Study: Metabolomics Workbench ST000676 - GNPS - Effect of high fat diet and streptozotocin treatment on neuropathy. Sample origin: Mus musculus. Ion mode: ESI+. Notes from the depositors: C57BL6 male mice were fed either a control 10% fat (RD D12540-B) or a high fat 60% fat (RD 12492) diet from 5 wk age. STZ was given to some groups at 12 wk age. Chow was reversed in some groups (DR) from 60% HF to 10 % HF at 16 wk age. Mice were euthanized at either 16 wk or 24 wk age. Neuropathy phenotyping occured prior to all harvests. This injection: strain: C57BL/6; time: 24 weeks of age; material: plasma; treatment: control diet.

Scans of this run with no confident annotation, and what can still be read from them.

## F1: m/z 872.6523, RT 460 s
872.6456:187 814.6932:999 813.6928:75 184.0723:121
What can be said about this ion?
Tentative composition C50H92NNaO7P+. Some main peaks are unassigned, so the spectrum may be mixed.

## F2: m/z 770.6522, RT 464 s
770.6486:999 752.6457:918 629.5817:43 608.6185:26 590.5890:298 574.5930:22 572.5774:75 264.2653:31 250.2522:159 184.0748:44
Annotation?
Ion formula C45H88NO8+; adduct and structure open.

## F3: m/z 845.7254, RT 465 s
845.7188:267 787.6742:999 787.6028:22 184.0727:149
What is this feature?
Tentative composition C48H97N2O9+. This ion alone may not settle the call. (p = 0.50).
Annotated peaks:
184.0727 C9H12O4+•
787.6742 C45H91N2O8+ (loss of C3H6O)
845.7188 C48H97N2O9+ (precursor)

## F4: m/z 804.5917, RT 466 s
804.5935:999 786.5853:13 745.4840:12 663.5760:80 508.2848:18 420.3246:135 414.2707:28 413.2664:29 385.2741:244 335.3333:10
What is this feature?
Probably PE O-42:7, C47H82NO7P, as [M+H]+. (p = 0.73).
Annotated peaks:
335.3333 C23H43O+
508.2848 C27H43NO6P+
663.5760 C45H75O3+ (loss of C2H8NO4P)
786.5853 C47H81NO6P+ (loss of H2O)
804.5935 C47H83NO7P+ (precursor)

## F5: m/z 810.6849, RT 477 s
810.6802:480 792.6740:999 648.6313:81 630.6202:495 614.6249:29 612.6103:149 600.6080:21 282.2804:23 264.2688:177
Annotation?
Tentatively the lipid HexCer 42:2;O2 (C48H91NO8, [M+H]+). (p = 0.55).
Annotated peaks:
264.2688 C18H34N+
612.6103 C42H78NO+ (loss of C6H14O7)
630.6202 C42H80NO2+ (loss of C6H12O6)
648.6313 C42H82NO3+ (loss of C6H10O5)
792.6740 C48H90NO7+ (loss of H2O)
810.6802 C48H92NO8+ (precursor)

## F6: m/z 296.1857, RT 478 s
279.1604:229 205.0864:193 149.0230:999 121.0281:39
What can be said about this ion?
[M+NH4]+ of C16H22O4; probably Dibutyl phthalate, CCCCOC(=O)c1ccccc1C(=O)OCCCC or a near isomer. Likely class: Benzene and substituted derivatives. (p = 0.90).
Candidates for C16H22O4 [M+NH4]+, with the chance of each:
Dibutyl phthalate, CCCCOC(=O)c1ccccc1C(=O)OCCCC: 0.45
Diisobutyl phthalate, CC(C)COC(=O)c1ccccc1C(=O)OCC(C)C: 0.03
other: 0.52
Annotated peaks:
149.0230 C8H5O3+ (loss of C8H21NO)
279.1604 C16H23O4+ (loss of NH3)

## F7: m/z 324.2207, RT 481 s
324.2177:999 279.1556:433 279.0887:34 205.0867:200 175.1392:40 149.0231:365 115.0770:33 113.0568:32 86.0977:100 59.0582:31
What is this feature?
Tentative composition C18H30NO4+. This scan alone may not settle the call.

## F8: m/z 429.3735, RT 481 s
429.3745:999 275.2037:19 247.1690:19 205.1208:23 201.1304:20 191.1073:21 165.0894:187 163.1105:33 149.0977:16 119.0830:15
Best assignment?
Tentative composition C29H49O2+. This scan alone may not settle the call.

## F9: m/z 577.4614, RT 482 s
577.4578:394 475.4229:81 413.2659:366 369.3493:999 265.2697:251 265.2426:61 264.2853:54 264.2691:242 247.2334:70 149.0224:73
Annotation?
Likely formula C39H60O3 ([M+H]+, ion C39H61O3+). Likely class: Steroids and steroid derivatives. (p = 0.77).
Candidates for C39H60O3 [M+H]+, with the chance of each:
CC(C)CCCC(C)C1CCC2C3CC=C4CC(OC(=O)CCCCCOc5ccccc5)CCC4(C)C3CCC12C: 0.27
CCCCCOc1ccc(C(=O)OC2CCC3(C)C(=CCC4C3CCC3(C)C(C(C)CCCC(C)C)CCC43)C2)cc1: 0.16
CCCCCCCCC1CCC2C3CC=C4CC(OC(=O)Oc5ccc(CCCCC)cc5)CCC4(C)C3CCC12C: 0.11
CCCCCCCCC1CCC2C3CC=C4CC(OC(=O)c5ccc(OCCCCC)cc5)CCC4(C)C3CCC12C (in silico): 0.03
other: 0.43
Annotated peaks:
149.0224 C8H5O3+
369.3493 C27H45+
577.4578 C39H61O3+ (precursor)

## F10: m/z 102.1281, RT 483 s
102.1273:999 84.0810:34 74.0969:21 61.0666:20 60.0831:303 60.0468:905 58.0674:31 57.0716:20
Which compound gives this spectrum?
Tentative composition C6H16N+.

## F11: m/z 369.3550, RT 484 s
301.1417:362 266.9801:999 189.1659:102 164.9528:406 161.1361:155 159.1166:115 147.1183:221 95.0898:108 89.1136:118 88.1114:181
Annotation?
Tentative composition C27H45+. This scan alone may not settle the call.

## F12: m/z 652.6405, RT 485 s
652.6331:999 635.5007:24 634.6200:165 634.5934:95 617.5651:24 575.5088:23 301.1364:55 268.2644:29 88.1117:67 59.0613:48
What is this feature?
Small ions: 88.1117 C5H14N+, 59.0613 C2H7N2+.

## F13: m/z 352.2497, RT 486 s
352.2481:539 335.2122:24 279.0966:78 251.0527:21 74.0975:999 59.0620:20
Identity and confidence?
Ion formula C20H34NO4+; adduct and structure open. This scan alone may not settle the call. (p = 0.93).
Annotated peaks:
74.0975 C4H12N+
352.2481 C20H34NO4+ (precursor)

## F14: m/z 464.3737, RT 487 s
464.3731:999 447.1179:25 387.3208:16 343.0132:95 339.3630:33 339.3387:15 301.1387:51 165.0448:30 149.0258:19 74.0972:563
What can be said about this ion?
Tentative composition C28H50NO4+. This scan alone may not settle the call. (p = 0.56).
Annotated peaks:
74.0972 C4H12N+
339.3630 C23H47O+ (loss of C5H3NO3)
464.3731 C28H50NO4+ (precursor)

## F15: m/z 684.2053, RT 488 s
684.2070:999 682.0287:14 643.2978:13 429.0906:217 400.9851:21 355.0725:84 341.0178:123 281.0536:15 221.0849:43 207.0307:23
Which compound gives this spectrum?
Reads as siloxane background ion. (p = 0.95)

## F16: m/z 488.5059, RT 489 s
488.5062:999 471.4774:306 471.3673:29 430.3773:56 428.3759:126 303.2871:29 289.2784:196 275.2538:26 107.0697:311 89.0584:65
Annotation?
Mass differences fit NH3 to 471.4774. Small ions: 107.0697 C4H11O3+.

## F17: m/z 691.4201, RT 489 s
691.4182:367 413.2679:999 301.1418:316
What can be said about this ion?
Tentative composition C40H60NaO8+. This scan alone may not settle the call. (p = 0.75)

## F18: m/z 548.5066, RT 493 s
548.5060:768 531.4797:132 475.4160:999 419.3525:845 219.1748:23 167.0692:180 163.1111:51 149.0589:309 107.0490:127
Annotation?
[M+NH4]+ of C35H62O3; probably Irganox 1076, CCCCCCCCCCCCCCCCCCOC(=O)CCc1cc(C(C)(C)C)c(O)c(C(C)(C)C)c1 or a near isomer. Likely class: Fatty Acyls. (p = 0.77).
Candidates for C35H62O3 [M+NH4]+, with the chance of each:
Irganox 1076, CCCCCCCCCCCCCCCCCCOC(=O)CCc1cc(C(C)(C)C)c(O)c(C(C)(C)C)c1: 0.77
octadecyl 3-(2,3-ditert-butyl-4-hydroxyphenyl)propanoate, CCCCCCCCCCCCCCCCCCOC(=O)CCc1ccc(O)c(C(C)(C)C)c1C(C)(C)C: 0.03
other: 0.20
Annotated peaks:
107.0490 C7H7O+
149.0589 C9H9O2+
163.1111 C11H15O+
167.0692 C9H11O3+
419.3525 C27H47O3+ (loss of C8H19N)
475.4160 C31H55O3+ (loss of C4H11N)
531.4797 C35H63O3+ (loss of NH3)
548.5060 C35H66NO3+ (precursor)

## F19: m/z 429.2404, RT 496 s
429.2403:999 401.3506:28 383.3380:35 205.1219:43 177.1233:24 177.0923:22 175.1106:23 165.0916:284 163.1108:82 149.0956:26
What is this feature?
Tentative formulas, best first: C24H33N2O5+ (63% of fragment height).

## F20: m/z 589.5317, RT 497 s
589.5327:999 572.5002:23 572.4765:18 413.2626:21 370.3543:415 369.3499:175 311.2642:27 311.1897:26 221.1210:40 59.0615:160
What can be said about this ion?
Tentative formulas, best first: C37H69N2O3+ (67% of fragment height). Top candidate: [M+H]+ of C37H68N2O3. Under C37H69N2O3+: assigned ions: 572.5002 C37H66NO3+, 59.0615 C2H7N2+.

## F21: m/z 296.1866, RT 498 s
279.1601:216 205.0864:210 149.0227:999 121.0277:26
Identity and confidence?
[M+NH4]+ of C16H22O4; probably Dibutyl phthalate, CCCCOC(=O)c1ccccc1C(=O)OCCCC or a near isomer. Likely class: Benzene and substituted derivatives. (p = 0.90).
Candidates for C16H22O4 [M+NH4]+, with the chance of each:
Dibutyl phthalate, CCCCOC(=O)c1ccccc1C(=O)OCCCC: 0.45
Diisobutyl phthalate, CC(C)COC(=O)c1ccccc1C(=O)OCC(C)C: 0.03
other: 0.52
Annotated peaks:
149.0227 C8H5O3+ (loss of C8H21NO)
279.1601 C16H23O4+ (loss of NH3)

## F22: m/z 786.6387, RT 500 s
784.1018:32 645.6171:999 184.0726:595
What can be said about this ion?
Tentative composition C45H89NO7P+. Likely class: Glycerophospholipids. (p = 0.86).
Annotated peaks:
184.0726 C5H15NO4P+
645.6171 C43H81O3+ (loss of C2H8NO4P)

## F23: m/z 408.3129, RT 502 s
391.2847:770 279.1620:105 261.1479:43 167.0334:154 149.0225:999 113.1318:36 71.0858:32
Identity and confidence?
Likely formula C24H38O4 ([M+NH4]+, ion C24H42NO4+). Likely class: Benzene and substituted derivatives. (p = 0.87).
Candidates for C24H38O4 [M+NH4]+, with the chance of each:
Bis(2-ethylhexyl) terephthalate, CCCCC(CC)COC(=O)c1ccc(C(=O)OCC(CC)CCCC)cc1: 0.30
bis(2-ethylhexyl) benzene-1,3-dicarboxylate, CCCCC(CC)COC(=O)c1cccc(C(=O)OCC(CC)CCCC)c1: 0.09
dioctyl benzene-1,4-dicarboxylate, CCCCCCCCOC(=O)c1ccc(C(=O)OCCCCCCCC)cc1: 0.06
bis(6-methylheptyl) benzene-1,3-dicarboxylate, CC(C)CCCCCOC(=O)c1cccc(C(=O)OCCCCCC(C)C)c1: 0.04
dioctyl benzene-1,3-dicarboxylate, CCCCCCCCOC(=O)c1cccc(C(=O)OCCCCCCCC)c1: 0.04
other: 0.47
Annotated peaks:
149.0225 C8H5O3+
167.0334 C8H7O4+
391.2847 C24H39O4+ (loss of NH3)

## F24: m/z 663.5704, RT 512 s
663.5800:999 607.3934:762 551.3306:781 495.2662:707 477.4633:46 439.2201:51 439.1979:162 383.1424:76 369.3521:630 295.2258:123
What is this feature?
Likely formula C45H74O3 ([M+H]+, ion C45H75O3+).

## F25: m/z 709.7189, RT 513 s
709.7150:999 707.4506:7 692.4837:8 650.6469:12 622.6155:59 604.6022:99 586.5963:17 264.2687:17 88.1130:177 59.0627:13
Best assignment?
Tentative formulas, best first: C45H93N2O3+ (47% of fragment height). Small ions: 88.1130 C5H14N+.

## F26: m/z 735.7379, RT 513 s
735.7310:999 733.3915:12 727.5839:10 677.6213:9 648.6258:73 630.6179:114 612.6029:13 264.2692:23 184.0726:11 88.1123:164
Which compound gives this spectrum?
Tentative formulas, best first: C47H95N2O3+ (51% of fragment height). Small ions: 88.1123 C5H14N+.

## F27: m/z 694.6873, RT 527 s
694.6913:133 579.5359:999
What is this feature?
Reads as inorganic or metal-containing ion. (p = 0.80)

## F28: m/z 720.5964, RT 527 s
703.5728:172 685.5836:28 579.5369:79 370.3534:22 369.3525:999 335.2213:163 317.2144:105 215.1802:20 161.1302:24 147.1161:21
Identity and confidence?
Tentatively CCCCCC(O)C=CC1C(=O)C=CC1CC=CCCCC(=O)OC1CCC2(C)C(=CCC3C2CCC2(C)C(C(C)CCCC(C)C)CCC32)C1 (C47H74O4, [M+NH4]+). Likely class: Steroids and steroid derivatives. (p = 0.62).
Candidates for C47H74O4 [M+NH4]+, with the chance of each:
CCCCCC(O)C=CC1C(=O)C=CC1CC=CCCCC(=O)OC1CCC2(C)C(=CCC3C2CCC2(C)C(C(C)CCCC(C)C)CCC32)C1: 0.62
other: 0.38
Annotated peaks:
317.2144 C23H27N+•
335.2213 C20H31O4+
369.3525 C27H45+
579.5369 C37H71O4+ (loss of C10H7N)

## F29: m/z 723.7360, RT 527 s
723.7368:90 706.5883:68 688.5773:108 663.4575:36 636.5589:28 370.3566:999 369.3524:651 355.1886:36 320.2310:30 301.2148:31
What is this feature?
Tentative formulas, best first: C46H95N2O3+ (61% of fragment height). Top candidate: [M+H]+ of C46H94N2O3.

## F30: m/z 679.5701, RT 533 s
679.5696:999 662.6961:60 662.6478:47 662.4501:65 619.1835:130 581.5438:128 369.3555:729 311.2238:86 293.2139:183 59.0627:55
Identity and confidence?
Tentative composition C45H75O4+. This ion alone may not settle the call.
